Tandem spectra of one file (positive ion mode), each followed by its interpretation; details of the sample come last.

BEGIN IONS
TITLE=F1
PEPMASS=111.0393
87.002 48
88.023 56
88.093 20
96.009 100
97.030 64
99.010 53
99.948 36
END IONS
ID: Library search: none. Formula: undetermined. Eluted at 5.6 min.

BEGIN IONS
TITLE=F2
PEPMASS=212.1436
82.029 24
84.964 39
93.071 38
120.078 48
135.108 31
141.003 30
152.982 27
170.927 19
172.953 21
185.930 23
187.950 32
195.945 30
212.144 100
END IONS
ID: Best ion formula, uncertain: C15H18N+. This scan alone may not settle the call. Much of the strong signal is not assigned to this ion. Eluted at 6.6 min.

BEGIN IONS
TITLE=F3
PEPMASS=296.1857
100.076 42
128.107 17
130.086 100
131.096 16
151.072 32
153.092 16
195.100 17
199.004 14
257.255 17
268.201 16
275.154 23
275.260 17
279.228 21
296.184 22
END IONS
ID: Best ion formula, uncertain: C16H26NO4+. Eluted at 4.7 min.

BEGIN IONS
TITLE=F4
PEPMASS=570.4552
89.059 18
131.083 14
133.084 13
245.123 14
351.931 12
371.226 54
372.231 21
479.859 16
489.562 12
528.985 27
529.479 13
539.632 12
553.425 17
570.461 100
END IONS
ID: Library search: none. Formula: undetermined. Neutral losses: NH3 to 553.425. Eluted at 7.1 min.

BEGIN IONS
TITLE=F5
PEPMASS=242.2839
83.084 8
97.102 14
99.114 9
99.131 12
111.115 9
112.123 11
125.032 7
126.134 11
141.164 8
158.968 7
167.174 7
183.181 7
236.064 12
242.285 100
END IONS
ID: Best ion formula, uncertain: C16H36N+. Eluted at 6.2 min.

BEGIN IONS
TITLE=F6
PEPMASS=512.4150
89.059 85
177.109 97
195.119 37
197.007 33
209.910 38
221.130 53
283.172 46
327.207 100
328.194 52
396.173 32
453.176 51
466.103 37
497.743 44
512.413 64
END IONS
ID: Ion formula C26H58NO8+; adduct and structure open. This scan alone may not settle the call. Much of the strong signal is not assigned to this ion. Eluted at 6.8 min.

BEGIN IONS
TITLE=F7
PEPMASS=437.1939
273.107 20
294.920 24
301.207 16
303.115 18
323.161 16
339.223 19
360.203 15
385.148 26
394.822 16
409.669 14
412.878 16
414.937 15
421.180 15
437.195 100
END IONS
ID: Best ion formula, uncertain: C24H30NaO6+. Another ion of the same compound would help confirm this. Much of the strong signal is not assigned to this ion. Eluted at 5.4 min.

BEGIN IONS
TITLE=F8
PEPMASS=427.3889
135.091 7 C8H11N2+
234.180 5
272.001 5
302.876 6
324.205 5
324.325 100 C21H42NO+
324.380 8
325.330 30
331.251 8
341.236 6
378.757 6
384.197 5
425.294 6
427.390 32 C25H51N2O3+ (precursor)
END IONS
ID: Tentatively carboxymethyl-dimethyl-[3-(octadecanoylamino)propyl]azanium, CCCCCCCCCCCCCCCCCC(=O)NCCC[N+](C)(C)CC(=O)[O-] or a related isomer (C25H50N2O3, [M+H]+). This scan alone may not settle the call. (p = 0.63). Eluted at 6.7 min.
Possible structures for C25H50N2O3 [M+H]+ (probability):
carboxymethyl-dimethyl-[3-(octadecanoylamino)propyl]azanium, CCCCCCCCCCCCCCCCCC(=O)NCCC[N+](C)(C)CC(=O)[O-] (0.63)
CC(C)CCCCCCCCCCCCCCC(=O)NCCC[N+](C)(C)CC(=O)[O-] (0.05)
not listed (0.32)

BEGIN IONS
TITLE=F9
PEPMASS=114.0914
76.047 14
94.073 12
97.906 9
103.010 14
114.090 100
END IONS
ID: Best ion formula, uncertain: C6H12NO+. Eluted at 4.9 min.

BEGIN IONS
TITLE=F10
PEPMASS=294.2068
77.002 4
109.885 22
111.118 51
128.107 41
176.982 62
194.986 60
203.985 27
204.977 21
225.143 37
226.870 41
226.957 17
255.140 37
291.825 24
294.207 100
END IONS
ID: Best ion formula, uncertain: C17H28NO3+. Much of the strong signal is not assigned to this ion. Eluted at 6.0 min.

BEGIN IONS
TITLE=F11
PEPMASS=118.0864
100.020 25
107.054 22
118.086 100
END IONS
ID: Ion formula C5H12NO2+; adduct and structure open. This scan alone may not settle the call. Eluted at 4.8 min.

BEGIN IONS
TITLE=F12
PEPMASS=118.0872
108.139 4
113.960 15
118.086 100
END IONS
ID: Best ion formula, uncertain: C5H12NO2+. This scan alone may not settle the call. Eluted at 5.1 min.

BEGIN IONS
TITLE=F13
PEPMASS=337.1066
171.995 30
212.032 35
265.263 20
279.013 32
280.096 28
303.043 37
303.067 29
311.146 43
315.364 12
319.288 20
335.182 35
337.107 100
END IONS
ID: Best ion formula, uncertain: C18H18NaO5+. Another ion of the same compound would help confirm this. Much of the strong signal is not assigned to this ion. Eluted at 5.4 min.

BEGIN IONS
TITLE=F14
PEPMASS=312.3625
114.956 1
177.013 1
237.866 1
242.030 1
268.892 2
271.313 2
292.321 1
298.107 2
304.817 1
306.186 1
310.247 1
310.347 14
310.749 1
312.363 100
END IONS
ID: Best ion formula, uncertain: C21H46N+. Eluted at 6.9 min.

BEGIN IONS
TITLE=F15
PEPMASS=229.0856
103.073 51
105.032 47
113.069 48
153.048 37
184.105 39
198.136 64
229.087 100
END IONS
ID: Ion formula C14H13O3+; adduct and structure open. This scan alone may not settle the call. Much of the strong signal is not assigned to this ion. Eluted at 5.9 min.

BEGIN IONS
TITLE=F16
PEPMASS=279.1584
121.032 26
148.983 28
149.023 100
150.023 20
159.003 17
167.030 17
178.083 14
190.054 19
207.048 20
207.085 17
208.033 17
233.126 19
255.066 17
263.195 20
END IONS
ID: C16H23O4+; most likely C16H22O4 as [M+H]+. No structure assigned. Much of the strong signal is not assigned to this ion. Eluted at 6.5 min.

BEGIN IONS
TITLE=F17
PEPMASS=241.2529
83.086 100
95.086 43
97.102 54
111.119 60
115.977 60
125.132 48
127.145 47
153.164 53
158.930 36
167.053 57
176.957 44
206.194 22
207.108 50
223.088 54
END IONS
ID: Best ion formula, uncertain: C16H33O+. Eluted at 6.3 min.

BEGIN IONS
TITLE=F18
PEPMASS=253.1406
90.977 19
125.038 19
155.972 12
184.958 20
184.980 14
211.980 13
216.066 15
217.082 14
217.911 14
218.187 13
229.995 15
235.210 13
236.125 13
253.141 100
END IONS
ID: Best ion formula, uncertain: C12H22NaO4+. Another ion of the same compound would help confirm this. Much of the strong signal is not assigned to this ion. Eluted at 5.5 min.

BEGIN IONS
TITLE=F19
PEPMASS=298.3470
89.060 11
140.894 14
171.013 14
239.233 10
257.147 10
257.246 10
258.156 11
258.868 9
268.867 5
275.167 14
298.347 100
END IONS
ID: Best ion formula, uncertain: C20H44N+. Eluted at 6.8 min.

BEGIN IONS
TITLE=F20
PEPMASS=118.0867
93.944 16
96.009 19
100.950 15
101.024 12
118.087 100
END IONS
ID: Best ion formula, uncertain: C5H12NO2+. This scan alone may not settle the call. Eluted at 5.3 min.

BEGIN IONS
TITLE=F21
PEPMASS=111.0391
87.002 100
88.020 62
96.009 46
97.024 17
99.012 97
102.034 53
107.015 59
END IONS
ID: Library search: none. Formula: undetermined. Eluted at 4.4 min.

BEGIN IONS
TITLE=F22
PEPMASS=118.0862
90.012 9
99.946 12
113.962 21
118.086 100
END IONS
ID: Best ion formula, uncertain: C5H12NO2+. Eluted at 5.3 min.

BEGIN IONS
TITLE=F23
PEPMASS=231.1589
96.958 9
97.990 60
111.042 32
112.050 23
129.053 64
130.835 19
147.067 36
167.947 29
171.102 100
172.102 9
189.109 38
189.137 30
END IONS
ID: C12H23O4+; most likely C12H22O4 as [M+H]+. No structure assigned. Eluted at 5.5 min.

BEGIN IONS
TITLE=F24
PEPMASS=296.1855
86.106 8
100.082 7
103.091 6
123.043 6 C7H7O2+
125.096 8 C8H13O+
128.105 7
130.086 100 C6H12NO2+
151.075 7 C9H11O2+
212.991 6
213.032 6
228.962 6
268.190 6 C15H26NO3+
294.211 21
296.184 21 C16H26NO4+ (precursor)
END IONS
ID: C16H26NO4+; most likely C16H25NO4 as [M+H]+. No structure assigned. (p = 0.85). Eluted at 4.7 min.

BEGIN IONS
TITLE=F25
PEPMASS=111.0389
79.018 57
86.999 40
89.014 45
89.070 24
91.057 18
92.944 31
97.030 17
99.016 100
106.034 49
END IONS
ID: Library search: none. Formula: undetermined. Eluted at 4.5 min.

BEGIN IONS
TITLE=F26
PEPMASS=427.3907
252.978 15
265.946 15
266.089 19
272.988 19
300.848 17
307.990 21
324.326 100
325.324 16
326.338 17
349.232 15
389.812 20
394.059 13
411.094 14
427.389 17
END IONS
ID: Ion formula C25H51N2O3+; adduct and structure open. This scan alone may not settle the call. Much of the strong signal is not assigned to this ion. Eluted at 6.7 min.

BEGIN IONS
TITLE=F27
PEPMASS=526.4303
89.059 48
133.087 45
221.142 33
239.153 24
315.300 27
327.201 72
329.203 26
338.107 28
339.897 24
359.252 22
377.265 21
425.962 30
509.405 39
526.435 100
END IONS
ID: Best ion formula, uncertain: C27H60NO8+. This scan alone may not settle the call. Eluted at 7.2 min.

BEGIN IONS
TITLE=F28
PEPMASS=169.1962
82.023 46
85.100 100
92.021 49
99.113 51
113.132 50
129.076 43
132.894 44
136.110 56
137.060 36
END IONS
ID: Ion formula C12H25+; adduct and structure open. This scan alone may not settle the call. Much of the strong signal is not assigned to this ion. Eluted at 6.8 min.

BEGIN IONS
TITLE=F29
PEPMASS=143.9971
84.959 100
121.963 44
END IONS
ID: Reads as inorganic or metal-containing ion. (p = 0.80). Eluted at 5.3 min.

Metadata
Study organism: Homo sapiens
Acquired on: maXis
Material: personal beauty product
Method: UPLC-Q-TOF maXis positive mode
Study: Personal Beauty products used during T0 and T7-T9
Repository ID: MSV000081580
